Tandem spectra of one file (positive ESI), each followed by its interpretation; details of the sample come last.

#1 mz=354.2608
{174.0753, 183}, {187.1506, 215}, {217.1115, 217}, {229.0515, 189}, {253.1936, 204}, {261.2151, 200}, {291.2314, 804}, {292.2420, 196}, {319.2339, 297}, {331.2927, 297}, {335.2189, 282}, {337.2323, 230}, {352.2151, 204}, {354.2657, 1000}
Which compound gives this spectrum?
Mass differences fit NH3 to 337.2323. Ion formula probably C20H36NO4+. This scan alone may not settle the call. It comes off at 324 s.

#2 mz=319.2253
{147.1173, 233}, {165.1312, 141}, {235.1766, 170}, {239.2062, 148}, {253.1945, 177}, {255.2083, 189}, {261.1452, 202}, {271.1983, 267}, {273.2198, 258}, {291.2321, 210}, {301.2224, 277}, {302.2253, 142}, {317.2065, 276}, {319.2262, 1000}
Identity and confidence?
Mass differences fit CO to 291.2321, CH2O2 to 273.2198, CH2O2 + H2O to 255.2083. Fragment formulas: 291.2321 C19H31O2+, 273.2198 C19H29O+, 261.1452 C16H21O3+, 255.2083 C19H27+, 253.1945 C19H25+, 147.1173 C11H15+. Ion formula probably C20H31O3+. It comes off at 325 s.

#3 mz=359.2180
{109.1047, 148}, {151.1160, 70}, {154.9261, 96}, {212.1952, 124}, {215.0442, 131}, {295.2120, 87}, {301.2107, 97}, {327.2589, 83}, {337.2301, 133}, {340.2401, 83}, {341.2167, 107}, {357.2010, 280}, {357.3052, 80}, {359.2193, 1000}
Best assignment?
The ion is C20H32NaO4+. This scan alone may not settle the call. It comes off at 325 s.

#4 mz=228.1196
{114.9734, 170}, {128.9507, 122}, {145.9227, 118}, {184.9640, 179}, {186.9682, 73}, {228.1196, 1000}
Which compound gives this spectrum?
The ion is C9H19NNaO4+. Another ion of the same compound would help confirm this. It comes off at 325 s.

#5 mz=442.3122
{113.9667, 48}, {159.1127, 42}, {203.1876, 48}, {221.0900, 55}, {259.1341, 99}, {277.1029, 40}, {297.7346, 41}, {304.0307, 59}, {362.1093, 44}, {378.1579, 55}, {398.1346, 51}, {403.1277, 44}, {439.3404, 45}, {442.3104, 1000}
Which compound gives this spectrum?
Ion formula probably C22H45NNaO6+. Another ion of the same compound would help confirm this. It comes off at 326 s.

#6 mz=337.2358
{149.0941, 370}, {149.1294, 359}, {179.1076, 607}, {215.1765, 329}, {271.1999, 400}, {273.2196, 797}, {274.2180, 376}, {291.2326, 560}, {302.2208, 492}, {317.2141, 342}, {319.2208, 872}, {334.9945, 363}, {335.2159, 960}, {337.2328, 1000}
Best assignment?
Mass differences fit CH2O2 to 291.2326, CH2O2 + H2O to 273.2196. Assigned ions: 291.2326 C19H31O2+, 273.2196 C19H29O+, 179.1076 C11H15O2+. Likely formula C20H32O4 ([M+H]+, ion C20H33O4+). It comes off at 326 s.

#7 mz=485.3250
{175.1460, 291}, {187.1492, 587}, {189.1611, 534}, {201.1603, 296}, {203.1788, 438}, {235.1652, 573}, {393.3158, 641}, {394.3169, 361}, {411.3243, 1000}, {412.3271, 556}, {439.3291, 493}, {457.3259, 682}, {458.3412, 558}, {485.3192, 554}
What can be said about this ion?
Mass differences fit C2H2O3 to 411.3243. It comes off at 329 s.

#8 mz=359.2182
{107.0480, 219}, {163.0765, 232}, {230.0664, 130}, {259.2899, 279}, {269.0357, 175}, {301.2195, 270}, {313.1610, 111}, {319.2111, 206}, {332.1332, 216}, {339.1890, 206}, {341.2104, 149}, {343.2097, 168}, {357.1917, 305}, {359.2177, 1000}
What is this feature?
Mass differences fit H2O to 341.2104. The ion is C20H32NaO4+. This scan alone may not settle the call. It comes off at 329 s.

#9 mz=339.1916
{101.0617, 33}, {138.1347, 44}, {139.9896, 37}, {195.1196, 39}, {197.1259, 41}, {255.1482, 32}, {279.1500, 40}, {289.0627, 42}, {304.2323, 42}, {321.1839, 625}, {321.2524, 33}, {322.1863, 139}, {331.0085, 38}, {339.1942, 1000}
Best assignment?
Likely formula C20H28O3 ([M+Na]+, ion C20H28NaO3+). This scan alone may not settle the call. It comes off at 333 s.
Candidates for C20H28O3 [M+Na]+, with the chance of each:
- CC(C)(O)c1ccc2c(c1)CCC1C(C)(C(=O)O)CCCC21C: 0.16
- CC(C)c1ccc2c(c1)C(O)CC1C(C)(C(=O)O)CCCC21C: 0.08
- something else: 0.76

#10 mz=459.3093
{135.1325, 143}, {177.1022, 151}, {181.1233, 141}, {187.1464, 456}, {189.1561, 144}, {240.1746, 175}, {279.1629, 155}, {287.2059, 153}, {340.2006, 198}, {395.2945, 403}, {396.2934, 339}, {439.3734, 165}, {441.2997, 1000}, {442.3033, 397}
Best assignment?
Mass differences fit H2O to 441.2997, CH2O2 + H2O to 395.2945. Ion formula probably C28H43O5+. It comes off at 333 s.

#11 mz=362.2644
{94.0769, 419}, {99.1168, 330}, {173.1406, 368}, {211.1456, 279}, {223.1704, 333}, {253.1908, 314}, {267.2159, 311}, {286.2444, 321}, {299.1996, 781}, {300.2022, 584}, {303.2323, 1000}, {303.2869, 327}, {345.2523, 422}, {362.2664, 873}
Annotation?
Ion formula probably C22H36NO3+. This scan alone may not settle the call. It comes off at 334 s.

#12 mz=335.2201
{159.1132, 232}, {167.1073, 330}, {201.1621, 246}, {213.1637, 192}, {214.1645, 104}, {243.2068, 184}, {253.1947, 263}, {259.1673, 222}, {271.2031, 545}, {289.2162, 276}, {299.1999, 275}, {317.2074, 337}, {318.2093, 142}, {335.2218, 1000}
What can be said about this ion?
Mass differences fit H2O to 317.2074, 2 H2O to 299.1999, CH2O2 to 289.2162, CH2O2 + H2O to 271.2031. Peaks explained: 317.2074 C20H29O3+, 271.2031 C19H27O+, 167.1073 C10H15O2+. Likely formula C20H30O4 ([M+H]+, ion C20H31O4+). It comes off at 336 s.

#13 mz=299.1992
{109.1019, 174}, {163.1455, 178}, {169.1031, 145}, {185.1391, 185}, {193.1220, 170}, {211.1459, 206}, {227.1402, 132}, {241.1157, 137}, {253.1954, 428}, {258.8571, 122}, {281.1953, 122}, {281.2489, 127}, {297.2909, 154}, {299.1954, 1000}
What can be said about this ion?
Mass differences fit CH2O2 to 253.1954. Small ions: 109.1019 C8H13+. It comes off at 336 s.

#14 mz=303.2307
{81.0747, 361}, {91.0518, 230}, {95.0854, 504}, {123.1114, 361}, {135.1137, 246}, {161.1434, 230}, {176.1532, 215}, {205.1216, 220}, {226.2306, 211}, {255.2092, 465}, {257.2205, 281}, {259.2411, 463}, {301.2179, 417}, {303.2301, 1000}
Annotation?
Mass differences fit CO2 to 259.2411. Fragment formulas: 255.2092 C19H27+, 95.0854 C7H11+. Ion formula probably C20H31O2+. Some main peaks are unassigned, so the spectrum may be mixed. It comes off at 338 s.

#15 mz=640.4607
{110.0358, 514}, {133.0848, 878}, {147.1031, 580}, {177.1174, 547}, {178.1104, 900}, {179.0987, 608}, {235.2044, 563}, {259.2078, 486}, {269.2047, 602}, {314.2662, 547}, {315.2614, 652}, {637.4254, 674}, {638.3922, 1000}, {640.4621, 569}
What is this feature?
Ion formula probably C32H66NO11+. The call may need more than this one scan. It comes off at 339 s.

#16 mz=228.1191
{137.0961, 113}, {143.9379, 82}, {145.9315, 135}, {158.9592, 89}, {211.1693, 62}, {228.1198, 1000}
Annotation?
Ion formula probably C9H19NNaO4+. Another ion of the same compound would help confirm this. It comes off at 340 s.

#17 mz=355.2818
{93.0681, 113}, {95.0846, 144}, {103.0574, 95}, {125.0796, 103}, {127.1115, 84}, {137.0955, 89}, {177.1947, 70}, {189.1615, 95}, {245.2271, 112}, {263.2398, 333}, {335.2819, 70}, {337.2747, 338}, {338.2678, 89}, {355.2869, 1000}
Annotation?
Main product ions: 337.2747 C21H37O3+, 95.0846 C7H11+, 93.0681 C7H9+. A weak lead: MG 18:2, C21H38O4, [M+H]+. It comes off at 340 s.

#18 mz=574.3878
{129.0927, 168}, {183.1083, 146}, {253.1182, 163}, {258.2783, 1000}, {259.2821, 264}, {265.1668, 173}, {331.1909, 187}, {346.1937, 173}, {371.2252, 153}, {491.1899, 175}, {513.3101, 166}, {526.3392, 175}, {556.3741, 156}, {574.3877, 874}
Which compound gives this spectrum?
Mass differences fit H2O to 556.3741. Small ions: 129.0927 C7H13O2+. It comes off at 341 s.

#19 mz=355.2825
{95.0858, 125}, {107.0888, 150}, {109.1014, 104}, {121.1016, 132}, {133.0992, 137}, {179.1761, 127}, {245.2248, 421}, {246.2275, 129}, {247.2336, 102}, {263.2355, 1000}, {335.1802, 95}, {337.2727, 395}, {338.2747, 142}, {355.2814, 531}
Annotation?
Mass differences fit H2O to 337.2727. Peaks explained: 263.2355 C18H31O+, 245.2248 C18H29+. Probably MG 18:2, C21H38O4, as [M+H]+. It comes off at 344 s.

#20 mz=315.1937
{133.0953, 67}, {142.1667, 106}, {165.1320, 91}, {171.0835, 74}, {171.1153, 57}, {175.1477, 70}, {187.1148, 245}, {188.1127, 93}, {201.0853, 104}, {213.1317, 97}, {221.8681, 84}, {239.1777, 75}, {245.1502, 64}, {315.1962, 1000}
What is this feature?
Ion formula probably C20H27O3+. This scan alone may not settle the call. It comes off at 345 s.

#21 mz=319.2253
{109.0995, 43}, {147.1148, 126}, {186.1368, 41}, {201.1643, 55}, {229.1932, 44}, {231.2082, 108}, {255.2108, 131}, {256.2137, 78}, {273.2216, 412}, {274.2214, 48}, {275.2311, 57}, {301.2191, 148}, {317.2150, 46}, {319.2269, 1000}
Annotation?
Mass differences fit CH2O2 to 273.2216, CH2O2 + H2O to 255.2108. Assigned ions: 301.2191 C20H29O2+, 273.2216 C19H29O+, 255.2108 C19H27+, 231.2082 C17H27+, 201.1643 C15H21+, 147.1148 C11H15+. Likely formula C20H30O3 ([M+H]+, ion C20H31O3+). It comes off at 346 s.
Candidates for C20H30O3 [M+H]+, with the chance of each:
- Isosteviol, CC12CCC3C(CCC4C(C)(C(=O)O)CCCC34C)(CC1=O)C2: 0.19
- Steviol, C=C1CC23CCC4C(C)(C(=O)O)CCCC4(C)C2CCC1(O)C3: 0.04
- something else: 0.77

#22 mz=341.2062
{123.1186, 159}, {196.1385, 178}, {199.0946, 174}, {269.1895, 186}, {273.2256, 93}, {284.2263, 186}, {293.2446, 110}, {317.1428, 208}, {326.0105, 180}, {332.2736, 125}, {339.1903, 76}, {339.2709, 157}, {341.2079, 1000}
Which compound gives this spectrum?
The ion is C20H30NaO3+. Another ion of the same compound would help confirm this. It comes off at 346 s.

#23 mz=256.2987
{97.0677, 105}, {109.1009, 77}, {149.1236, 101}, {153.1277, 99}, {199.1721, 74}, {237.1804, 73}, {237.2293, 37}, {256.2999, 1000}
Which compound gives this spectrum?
Ion formula probably C17H38N+. This scan alone may not settle the call. It comes off at 346 s.

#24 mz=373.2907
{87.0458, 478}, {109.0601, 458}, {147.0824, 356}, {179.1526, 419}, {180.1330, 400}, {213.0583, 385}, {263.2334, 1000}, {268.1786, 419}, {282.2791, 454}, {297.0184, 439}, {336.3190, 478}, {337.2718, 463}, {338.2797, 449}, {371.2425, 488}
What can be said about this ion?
Mass differences fit 2 H2O to 337.2718. Ion formula probably C21H41O5+. This scan alone may not settle the call. Some main peaks are unassigned, so the spectrum may be mixed. It comes off at 346 s.

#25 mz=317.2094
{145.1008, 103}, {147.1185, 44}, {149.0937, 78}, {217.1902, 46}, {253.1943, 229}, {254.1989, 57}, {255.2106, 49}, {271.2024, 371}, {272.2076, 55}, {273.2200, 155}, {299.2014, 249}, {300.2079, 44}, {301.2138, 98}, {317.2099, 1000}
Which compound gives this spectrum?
Mass differences fit H2O to 299.2014, CO2 to 273.2200, CH2O2 to 271.2024, CH2O2 + H2O to 253.1943. Likely formula C20H28O3 ([M+H]+, ion C20H29O3+). It comes off at 347 s.

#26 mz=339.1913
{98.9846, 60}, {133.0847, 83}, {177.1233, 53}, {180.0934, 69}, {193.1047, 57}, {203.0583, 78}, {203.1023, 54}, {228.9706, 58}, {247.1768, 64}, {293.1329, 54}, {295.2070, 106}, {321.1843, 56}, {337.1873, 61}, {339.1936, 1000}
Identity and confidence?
The ion is C20H28NaO3+. Another ion of the same compound would help confirm this. It comes off at 347 s.

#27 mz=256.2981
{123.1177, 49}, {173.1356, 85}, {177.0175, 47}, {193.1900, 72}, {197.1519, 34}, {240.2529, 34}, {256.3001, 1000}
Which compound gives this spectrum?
Ion formula probably C17H38N+. This scan alone may not settle the call. It comes off at 347 s.

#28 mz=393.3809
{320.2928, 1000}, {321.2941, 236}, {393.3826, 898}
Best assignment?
Ranked ion formulas (unconfirmed): C25H49N2O+ (30% of fragment height). It comes off at 349 s.

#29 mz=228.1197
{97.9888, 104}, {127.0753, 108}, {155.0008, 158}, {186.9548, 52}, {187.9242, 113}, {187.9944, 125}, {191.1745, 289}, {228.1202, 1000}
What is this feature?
The ion is C9H19NNaO4+. Another ion of the same compound would help confirm this. It comes off at 349 s.

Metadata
Organism or sample type: Homo sapiens
MS platform: maXis
Preparation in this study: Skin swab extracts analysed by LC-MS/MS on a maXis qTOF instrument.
Run details: material: skin swab extract
Data set: skin swabs
Tags: skin swabs, lesions
